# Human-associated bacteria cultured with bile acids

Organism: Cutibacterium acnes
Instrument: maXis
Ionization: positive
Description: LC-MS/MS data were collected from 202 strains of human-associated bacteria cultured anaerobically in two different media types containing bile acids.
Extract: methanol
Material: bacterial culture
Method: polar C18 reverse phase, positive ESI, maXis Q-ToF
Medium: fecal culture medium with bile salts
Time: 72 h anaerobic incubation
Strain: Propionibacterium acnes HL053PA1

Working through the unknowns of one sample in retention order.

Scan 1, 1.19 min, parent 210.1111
strong (>30%): 121.0644 [C8H9O+ (C3H7NO2 lost)] 103.0541 [C8H7+]
medium (5-30%): 129.1031 122.0663 115.0519 110.0707 107.0505 98.0603 [C5H8NO+] 93.0696 [C7H9+] 91.0533 [C7H7+] 86.0960 [C5H12N+] 84.0801 [C5H10N+] 77.0379 [C6H5+]
weak (<5%): 119.0847 [C9H11+ (C2H5NO3 lost)] 115.0743 [C6H11O2+ (C5H5NO lost)] 105.0403 96.0638 94.0597
Result: C11H16NO3+; most likely C11H15NO3 as [M+H]+. No structure assigned.

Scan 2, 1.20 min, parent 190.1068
strong (>30%): 84.0437 [C4H6NO+]
medium (5-30%): 102.0530 85.0271 [C4H5O2+]
weak (<5%): 158.0907 148.0573 141.0667 132.0991 131.0805 130.0480 107.0772 100.9311 100.0728 97.0076 91.0537 86.0748 85.0492 83.0847 80.9441
Result: Ion formula C8H16NO4+; adduct and structure open. Class: Carboxylic acids and derivatives. A better scan would help confirm this.

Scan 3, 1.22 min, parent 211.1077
strong (>30%): 211.1087 [precursor] 121.0636 [C8H9O+ (C2H6N2O2 lost)]
medium (5-30%): 164.0692 [C9H10NO2+ (CH5NO lost)] 157.0306 154.0793 150.0524 138.1274 120.0841 114.0555 [C5H8NO2+ (C5H7NO lost)] 111.0118 110.0686 103.0532 [C8H7+] 98.0580 93.0679 91.0534 [C7H7+] 86.0574 84.9600 84.0810 [C5H10N+]
Result: C10H15N2O3+; most likely C10H14N2O3 as [M+H]+. No structure assigned.

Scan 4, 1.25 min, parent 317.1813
strong (>30%): 152.0549 [C4H10NO5+] 143.1174 [C7H15N2O+] 86.0959 [C5H12N+]
medium (5-30%): 215.1352 198.0656 185.1276 [C9H17N2O2+] 171.1123 [C8H15N2O2+] 153.0640 147.0775 145.0965 [C6H13N2O2+] 145.0610 [C5H9N2O3+] 144.1210 138.0907 [C8H12NO+] 113.0717 110.0687 86.0592 [C4H8NO+] 84.0421 75.0543 [C2H7N2O+]
Result: Tentative composition C13H25N4O5+.
Ranked candidates for C13H24N4O5 [M+H]+: Gly-Leu-Gln, CC(C)CC(NC(=O)CN)C(=O)NC(CCC(N)=O)C(=O)O: 12%; Leu-Gly-Gln, CC(C)CC(N)C(=O)NCC(=O)NC(CCC(N)=O)C(=O)O: 5%; Gly-Ile-Gln, CCC(C)C(NC(=O)CN)C(=O)NC(CCC(N)=O)C(=O)O: 3%; something else: 80%

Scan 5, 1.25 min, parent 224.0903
strong (>30%): 178.0845 132.0798 [C9H10N+ (C2H4O4 lost)] 117.0540 [C5H9O3+] 105.0696 [C8H9+] 84.0806 [C5H10N+]
medium (5-30%): 215.0436 166.0872 162.0547 [C9H8NO2+ (C2H6O2 lost)] 134.0948 132.0578 130.0627 129.1040 120.0811 [C8H10N+] 108.0512 107.0485 [C7H7O+] 91.0534 [C7H7+] 84.0436 [C4H6NO+] 83.0598
Result: C11H14NO4+; most likely C11H13NO4 as [M+H]+. No structure assigned. A better scan would help confirm this.

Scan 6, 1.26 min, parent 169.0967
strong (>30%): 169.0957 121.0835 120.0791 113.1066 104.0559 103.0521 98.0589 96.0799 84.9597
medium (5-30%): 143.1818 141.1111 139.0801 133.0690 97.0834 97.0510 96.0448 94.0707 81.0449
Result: Tentative composition C8H13N2O2+. Much of the strong signal is not assigned to this ion.

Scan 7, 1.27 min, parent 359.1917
strong (>30%): 189.0868 [C7H13N2O4+] 143.1171 [C7H15N2O+] 86.0964 [C5H12N+] 86.0601 [C4H8NO+]
medium (5-30%): 329.1913 238.0612 226.1109 211.1124 161.0746 155.0804 [C7H11N2O2+] 141.1014 [C7H13N2O+] 131.1172 [C6H15N2O+] 129.0974 127.0864 [C6H11N2O+] 120.0686 [C7H8N2+•] 112.0867 [C5H10N3+] 110.0669 84.0802 [C5H10N+]
Result: Tentative composition C15H27N4O6+. A better scan would help confirm this.
Ranked candidates for C15H26N4O6 [M+H]+: CCC(C)C(NC(=O)CNC(=O)CNC(=O)C(C)NC(C)=O)C(=O)O (in silico): 8%; COC(=O)C(C)NC(=O)C(C)NC(=O)C(C)NC(=O)C(C)NC(C)=O: 3%; something else: 89%

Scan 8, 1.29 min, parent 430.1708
strong (>30%): 280.1178 [C14H18NO5+] 262.1051 [C14H16NO4+] 234.1130 [C13H16NO3+] 120.0798 [C8H10N+]
medium (5-30%): 284.1242 [C14H20O6+•] 263.1006 255.1472 252.1282 198.0909 [C13H12NO+] 189.0849 178.0877 166.0827 132.0795 [C9H10N+] 110.0688 102.0549 [C4H8NO2+] 101.0719 86.0969 [C5H12N+] 86.0610
Result: C19H28NO10+; most likely C19H27NO10 as [M+H]+. No structure assigned. A better scan would help confirm this.
